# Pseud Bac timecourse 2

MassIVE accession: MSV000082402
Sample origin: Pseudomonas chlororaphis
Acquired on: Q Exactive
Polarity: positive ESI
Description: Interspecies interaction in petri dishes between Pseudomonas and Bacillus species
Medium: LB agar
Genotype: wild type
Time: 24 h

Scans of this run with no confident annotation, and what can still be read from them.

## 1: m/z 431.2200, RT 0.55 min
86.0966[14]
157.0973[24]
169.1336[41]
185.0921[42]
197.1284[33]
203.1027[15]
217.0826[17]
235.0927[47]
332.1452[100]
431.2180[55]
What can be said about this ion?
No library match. Tentative formulas, best first: C20H35N2O6S+ (87% of fragment height). Fragments with one fitting formula: 169.1336 C9H17N2O+, 157.0973 C7H13N2O2+, 86.0966 C5H12N+.

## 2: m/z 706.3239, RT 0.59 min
171.1133[33] = C8H15N2O2+
181.0973[46] = C9H13N2O2+
187.1087[25] = C8H15N2O3+
199.1077[38] = C9H15N2O3+
201.0873[26] = C8H13N2O4+
203.1029[28] = C8H15N2O4+
231.0979[29] = C9H15N2O5+
264.1346[25] = C13H18N3O3+
282.1449[46] = C13H20N3O4+
518.2458[100]
What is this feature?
Likely formula C28H47N7O14 ([M+H]+, ion C28H48N7O14+).

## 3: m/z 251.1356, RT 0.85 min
86.0966[9] = C5H12N+
110.0713[27]
137.0461[7]
138.0525[66] = C5H9NNaO2+
154.0840[39] = C6H13NNaO2+ (loss of C5H7NO)
166.0612[14]
178.1339[10]
223.1557[8]
232.9283[14]
251.1372[100] = C11H20N2NaO3+ (precursor)
Identity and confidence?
Likely formula C11H20N2O3 ([M+Na]+, ion C11H20N2NaO3+). Likely class: Carboxylic acids and derivatives. Another ion of the same compound would help confirm this.

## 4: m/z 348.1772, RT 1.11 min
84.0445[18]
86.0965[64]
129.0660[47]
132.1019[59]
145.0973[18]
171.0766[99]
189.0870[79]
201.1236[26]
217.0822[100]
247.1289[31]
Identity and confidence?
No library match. No confident formula. Losses from the precursor: C8H13NO5 to 145.0973. Fragments with one fitting formula: 171.0766 C7H11N2O3+, 145.0973 C6H13N2O2+, 132.1019 C6H14NO2+, 129.0660 C5H9N2O2+, 86.0965 C5H12N+, 84.0445 C4H6NO+. Commonly read as 86.0965 (leucine or isoleucine immonium), 84.0445 (glutamate or glutamine fragment), though other structures fit.

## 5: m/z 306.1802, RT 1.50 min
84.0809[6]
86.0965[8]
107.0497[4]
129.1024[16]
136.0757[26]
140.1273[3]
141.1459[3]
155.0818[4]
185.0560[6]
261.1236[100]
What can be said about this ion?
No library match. Tentative formulas, best first: C16H24N3O3+ (76% of fragment height). Fragments with one fitting formula: 136.0757 C8H10NO+, 129.1024 C6H13N2O+, 86.0965 C5H12N+, 84.0809 C5H10N+. Commonly read as 136.0757 (tyrosine immonium), though other structures fit.

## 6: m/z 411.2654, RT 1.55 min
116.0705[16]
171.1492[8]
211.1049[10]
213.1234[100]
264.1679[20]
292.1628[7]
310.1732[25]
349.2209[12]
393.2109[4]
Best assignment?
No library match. No confident formula. Fragments with one fitting formula: 171.1492 C9H19N2O+, 116.0705 C5H10NO2+.

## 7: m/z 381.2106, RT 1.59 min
123.0529[4] = C4H8N2NaO+
151.0478[3] = C5H8N2NaO2+
156.0269[9] = C4H7NNaO4+
169.0583[7] = C5H10N2NaO3+
211.1054[12] = C8H16N2NaO3+
236.1359[4]
264.1682[10] = C12H23N3NaO2+
282.1420[18] = C11H21N3NaO4+ (loss of C5H9NO)
310.1734[31] = C13H25N3NaO4+ (loss of C3H5NO)
381.2108[100] = C16H30N4NaO5+ (precursor)
What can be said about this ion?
Likely formula C16H30N4O5 ([M+Na]+, ion C16H30N4NaO5+). Another ion of the same compound would help confirm this.

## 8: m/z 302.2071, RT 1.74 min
86.0965[70] = C5H12N+
118.0863[3]
157.1337[100] = C8H17N2O+
185.1284[29] = C9H17N2O2+
Which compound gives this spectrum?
[M+H]+ of C14H27N3O4; a weak lead is Ala-Ile-Val, CCC(C)C(NC(=O)C(C)N)C(=O)NC(C(=O)O)C(C)C or something close to it.
Chance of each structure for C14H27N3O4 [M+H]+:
- Ala-Ile-Val, CCC(C)C(NC(=O)C(C)N)C(=O)NC(C(=O)O)C(C)C (59%)
- Ala-Leu-Val, CC(C)CC(NC(=O)C(C)N)C(=O)NC(C(=O)O)C(C)C (6%)
- not listed (35%)

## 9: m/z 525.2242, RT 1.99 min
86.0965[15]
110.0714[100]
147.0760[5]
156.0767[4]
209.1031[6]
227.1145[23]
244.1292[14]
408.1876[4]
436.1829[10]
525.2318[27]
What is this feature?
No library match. No confident formula. Fragments with one fitting formula: 110.0714 C5H8N3+, 86.0965 C5H12N+. Commonly read as 110.0714 (histidine immonium), 86.0965 (leucine or isoleucine immonium), though other structures fit.

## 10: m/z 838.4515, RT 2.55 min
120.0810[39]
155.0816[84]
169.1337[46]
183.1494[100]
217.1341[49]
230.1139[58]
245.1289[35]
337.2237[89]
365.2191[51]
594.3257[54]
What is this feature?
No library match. No confident formula. Fragments with one fitting formula: 169.1337 C9H17N2O+, 155.0816 C7H11N2O2+, 120.0810 C8H10N+. Commonly read as 120.0810 (phenylalanine immonium), though other structures fit.

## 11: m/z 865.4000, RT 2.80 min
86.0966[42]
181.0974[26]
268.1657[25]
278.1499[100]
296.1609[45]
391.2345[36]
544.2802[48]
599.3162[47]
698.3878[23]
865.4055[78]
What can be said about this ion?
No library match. No confident formula. Fragments with one fitting formula: 86.0966 C5H12N+. Commonly read as 86.0966 (leucine or isoleucine immonium), though other structures fit.

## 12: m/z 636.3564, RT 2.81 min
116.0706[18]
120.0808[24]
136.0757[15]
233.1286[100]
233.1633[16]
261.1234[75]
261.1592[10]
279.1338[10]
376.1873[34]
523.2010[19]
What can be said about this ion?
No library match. No confident formula. Fragments with one fitting formula: 136.0757 C8H10NO+, 120.0808 C8H10N+, 116.0706 C5H10NO2+. Commonly read as 120.0808 (phenylalanine immonium), though other structures fit.

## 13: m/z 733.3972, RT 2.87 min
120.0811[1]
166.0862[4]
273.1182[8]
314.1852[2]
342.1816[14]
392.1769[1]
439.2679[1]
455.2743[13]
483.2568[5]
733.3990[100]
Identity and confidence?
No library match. No confident formula. Fragments with one fitting formula: 120.0811 C8H10N+.
